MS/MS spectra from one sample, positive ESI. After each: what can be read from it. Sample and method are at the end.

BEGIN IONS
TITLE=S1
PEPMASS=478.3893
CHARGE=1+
88.1118 999 C5H14N+
115.0750 128 C6H11O2+
127.5289 95
67.4286 91
141.2688 90
70.2414 88
90.1280 87
END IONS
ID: Ion formula probably C29H52NO4+. Class: Steroids and steroid derivatives. Confidence 0.64. The spectrum may be mixed. RT 14.5 min. CE 30.

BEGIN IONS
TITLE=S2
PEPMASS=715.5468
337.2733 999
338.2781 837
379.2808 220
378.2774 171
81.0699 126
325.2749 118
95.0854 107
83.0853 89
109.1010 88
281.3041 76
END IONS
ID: The ion is C40H77NO7P+. What was isolated is the M+1 isotope of that ion. Confidence 0.97. RT 14.5 min. CE 30.

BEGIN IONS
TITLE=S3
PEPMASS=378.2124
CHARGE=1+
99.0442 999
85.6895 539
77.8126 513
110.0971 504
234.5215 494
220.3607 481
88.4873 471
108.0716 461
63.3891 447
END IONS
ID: The ion is C17H32NO8+. This scan alone may not settle the call. Some main peaks are unassigned, so the spectrum may be mixed. RT 14.5 min. CE 30.

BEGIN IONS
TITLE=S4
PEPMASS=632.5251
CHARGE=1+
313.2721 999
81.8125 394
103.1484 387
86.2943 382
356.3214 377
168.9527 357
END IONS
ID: Ion formula probably C39H70NO5+. Some main peaks are unassigned, so the spectrum may be mixed. RT 14.5 min. CE 30.

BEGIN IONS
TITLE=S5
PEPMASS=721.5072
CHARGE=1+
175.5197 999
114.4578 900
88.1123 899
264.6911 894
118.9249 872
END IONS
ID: Ion formula probably C44H70N2O4P+. This ion alone may not settle the call. Some main peaks are unassigned, so the spectrum may be mixed. RT 14.5 min. CE 30.

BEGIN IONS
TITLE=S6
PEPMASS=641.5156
113.0595 999 C6H9O2+
173.0806 423 C8H13O4+
285.2211 399 C20H29O+
339.2895 312 C21H39O3+
267.2105 277 C20H27+
83.0490 244 C5H7O+
201.1630 160 C15H21+
85.0648 139 C5H9O+
95.0492 115 C6H7O+
95.0855 101 C7H11+
END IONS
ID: Ion formula probably C41H69O5+. The spectrum may be mixed. RT 14.5 min. CE 30.

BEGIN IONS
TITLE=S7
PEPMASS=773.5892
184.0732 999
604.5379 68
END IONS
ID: Likely the lipid PE 38:2 (C43H82NO8P, [M+H]+). What was isolated is the M+1 isotope of that ion. Confidence 0.89. RT 14.5 min. CE 30.

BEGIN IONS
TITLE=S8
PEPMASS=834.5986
651.5323 999
146.9816 961 C2H5NaO4P+
775.5240 353 C43H77NaO8P+
834.5974 342 C46H86NNaO8P+ (precursor)
629.5494 247 C41H73O4+
184.0733 239
652.5357 87
491.2521 55 C25H41NaO6P+
95.0858 49 C7H11+
776.5217 46
END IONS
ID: Ion formula probably C46H86NNaO8P+. Class: Glycerophospholipids. Confidence 0.59. RT 14.5 min. CE 30.

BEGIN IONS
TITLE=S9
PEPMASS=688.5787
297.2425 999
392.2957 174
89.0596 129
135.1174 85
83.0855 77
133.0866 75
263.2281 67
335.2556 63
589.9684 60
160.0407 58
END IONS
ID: Fragments with one fitting formula: 89.0596 C4H9O2+, 83.0855 C6H11+. The spectrum may be mixed. RT 14.5 min. CE 30.

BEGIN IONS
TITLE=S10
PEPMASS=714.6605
337.2737 999 C21H37O3+
378.2767 190
338.2769 103
81.0699 94 C6H9+
280.2990 81 C19H38N+
95.0855 79 C7H11+
293.2819 55
123.1168 55 C9H15+
109.1007 52 C8H13+
83.0856 47 C6H11+
END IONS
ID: Ion formula probably C43H88NO6+. This ion alone may not settle the call. Confidence 0.54. The spectrum may be mixed. RT 14.5 min. CE 30.

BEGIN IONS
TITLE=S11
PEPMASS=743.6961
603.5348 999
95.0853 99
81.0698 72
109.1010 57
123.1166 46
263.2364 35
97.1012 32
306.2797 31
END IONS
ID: Fragments with one fitting formula: 109.1010 C8H13+, 95.0853 C7H11+, 81.0698 C6H9+. RT 14.5 min. CE 30.

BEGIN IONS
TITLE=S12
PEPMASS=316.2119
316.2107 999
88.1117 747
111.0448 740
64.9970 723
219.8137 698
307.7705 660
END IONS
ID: Ion formula probably C16H30NO5+. This scan alone may not settle the call. RT 14.5 min. CE 30.

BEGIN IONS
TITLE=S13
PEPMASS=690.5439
549.5240 999 C36H69O3+
85.1011 333 C6H13+
112.0852 301
88.0738 237
END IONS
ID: Ion formula probably C38H77NO7P+. Class: Glycerophospholipids. Confidence 0.71. RT 14.5 min. CE 30.

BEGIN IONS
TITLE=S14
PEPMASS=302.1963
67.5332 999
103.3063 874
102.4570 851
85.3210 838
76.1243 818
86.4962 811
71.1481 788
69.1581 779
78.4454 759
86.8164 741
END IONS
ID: Ion formula probably C15H28NO5+. This scan alone may not settle the call. Some main peaks are unassigned, so the spectrum may be mixed. RT 14.5 min. CE 30.

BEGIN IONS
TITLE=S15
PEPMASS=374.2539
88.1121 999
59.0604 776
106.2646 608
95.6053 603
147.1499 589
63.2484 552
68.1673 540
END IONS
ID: Ion formula probably C19H36NO6+. This scan alone may not settle the call. Some main peaks are unassigned, so the spectrum may be mixed. The spectrum may be mixed. RT 14.5 min. CE 30.

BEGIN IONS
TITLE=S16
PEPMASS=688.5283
297.2422 999 C18H33O3+
133.0857 190
392.2902 144
89.0596 124
83.0857 103 C6H11+
542.5051 102
440.1631 91
177.1127 88
530.1218 87
638.0438 86
END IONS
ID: Ion formula probably C38H75NO7P+. Class: Glycerophospholipids. Confidence 0.86. The spectrum may be mixed. RT 14.5 min. CE 30.

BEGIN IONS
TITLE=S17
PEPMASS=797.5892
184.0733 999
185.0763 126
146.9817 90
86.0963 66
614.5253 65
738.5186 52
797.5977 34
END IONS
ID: Ion formula probably C45H83NO8P+. The spectrum may be mixed. RT 14.5 min. CE 30.

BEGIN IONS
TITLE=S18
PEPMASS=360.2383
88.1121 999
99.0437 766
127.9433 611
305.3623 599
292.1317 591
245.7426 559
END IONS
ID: The ion is C18H34NO6+. This ion alone may not settle the call. Some main peaks are unassigned, so the spectrum may be mixed. The spectrum may be mixed. RT 14.5 min. CE 30.

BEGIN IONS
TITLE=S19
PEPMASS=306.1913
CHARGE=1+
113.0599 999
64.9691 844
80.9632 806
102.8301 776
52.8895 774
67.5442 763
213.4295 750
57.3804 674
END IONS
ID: Ion formula probably C14H28NO6+. This scan alone may not settle the call. Some main peaks are unassigned, so the spectrum may be mixed. RT 14.5 min. CE 30.

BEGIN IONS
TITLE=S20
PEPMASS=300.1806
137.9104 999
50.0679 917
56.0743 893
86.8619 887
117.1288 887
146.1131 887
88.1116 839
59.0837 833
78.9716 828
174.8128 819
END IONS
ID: Ion formula probably C15H26NO5+. This scan alone may not settle the call. Some main peaks are unassigned, so the spectrum may be mixed. RT 14.5 min. CE 30.

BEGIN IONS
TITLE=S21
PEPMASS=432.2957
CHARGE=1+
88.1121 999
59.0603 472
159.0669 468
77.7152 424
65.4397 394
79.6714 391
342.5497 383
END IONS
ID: Ion formula probably C22H42NO7+. This scan alone may not settle the call. Some main peaks are unassigned, so the spectrum may be mixed. The spectrum may be mixed. RT 14.5 min. CE 30.

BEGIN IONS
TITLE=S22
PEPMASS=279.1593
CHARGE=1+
149.0232 999 C8H5O3+
76.0062 59
122.0946 52
86.0797 51
76.9781 49
196.0751 47
230.2096 45
208.1398 45
END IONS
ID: Ion formula probably C16H23O4+. Confidence 0.61. RT 14.5 min. CE 30.
Candidates for C16H22O4 [M+H]+, with the chance of each: Dibutyl phthalate, CCCCOC(=O)c1ccccc1C(=O)OCCCC 0.15 | Diisobutyl phthalate, CC(C)COC(=O)c1ccccc1C(=O)OCC(C)C 0.03 | other 0.82

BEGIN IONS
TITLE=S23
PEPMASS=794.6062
184.0733 999 C5H15NO4P+
86.0964 35
END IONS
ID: C46H85NO7P+; most likely C46H84NO7P as [M+H]+. No structure assigned. Class: Glycerophospholipids. Confidence 0.97. RT 14.5 min. CE 30.

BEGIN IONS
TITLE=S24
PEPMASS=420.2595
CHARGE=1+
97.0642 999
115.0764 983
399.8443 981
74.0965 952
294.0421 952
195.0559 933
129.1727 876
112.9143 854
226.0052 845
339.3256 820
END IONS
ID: Ion formula probably C20H38NO8+. This ion alone may not settle the call. Some main peaks are unassigned, so the spectrum may be mixed. RT 14.5 min. CE 30.

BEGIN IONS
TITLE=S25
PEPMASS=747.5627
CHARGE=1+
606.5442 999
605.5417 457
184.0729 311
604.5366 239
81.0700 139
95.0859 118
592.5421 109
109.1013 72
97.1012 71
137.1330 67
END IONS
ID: Precursor loses C2H8NO4P to 606.5442. Fragments with one fitting formula: 109.1013 C8H13+, 97.1012 C7H13+, 81.0700 C6H9+. Candidate ion formulas, none certain: C40H80N2O8P+ 0.17. RT 14.5 min. CE 30.

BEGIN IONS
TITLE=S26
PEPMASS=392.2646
149.0232 999 C8H5O3+
150.0265 400
57.0699 143 C4H9+
71.0855 131 C5H11+
167.0342 112 C8H7O4+
88.1123 73 C5H14N+
97.0651 40
99.0437 38
68.9453 38
92.9345 34
END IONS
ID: Ion formula probably C19H38NO7+. This ion alone may not settle the call. Confidence 0.69. The spectrum may be mixed. RT 14.5 min. CE 30.

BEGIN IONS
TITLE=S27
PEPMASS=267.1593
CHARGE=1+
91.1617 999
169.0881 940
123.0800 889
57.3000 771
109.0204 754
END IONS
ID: The ion is C15H23O4+. This scan alone may not settle the call. Some main peaks are unassigned, so the spectrum may be mixed. RT 14.5 min. CE 30.

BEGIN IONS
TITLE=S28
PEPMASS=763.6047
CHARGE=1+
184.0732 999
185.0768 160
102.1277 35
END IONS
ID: Likely the lipid PC 34:0 (C42H84NO8P, [M+H]+). What was isolated is the M+1 isotope of that ion. Confidence 0.89. RT 14.5 min. CE 30.

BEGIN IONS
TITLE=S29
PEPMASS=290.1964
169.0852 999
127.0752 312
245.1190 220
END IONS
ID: Ion formula probably C14H28NO5+. This scan alone may not settle the call. Some main peaks are unassigned, so the spectrum may be mixed. The spectrum may be mixed. RT 14.5 min. CE 30.

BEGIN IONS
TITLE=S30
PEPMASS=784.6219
184.0732 999 C5H15NO4P+
END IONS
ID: Ion formula probably C45H87NO7P+. RT 14.5 min. CE 30.

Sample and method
Species: Caenorhabditis elegans
Instrument: Thermo Orbitrap ID-X Tribrid
Sample metadata: material: whole worms (day 1 adults); time: day 1 adult; method: positive mode lipidomics, C18; genotype: wild type; medium: NGM plates with OP50, 51 mM NaCl; sample source: C.Elegans tissue
Study: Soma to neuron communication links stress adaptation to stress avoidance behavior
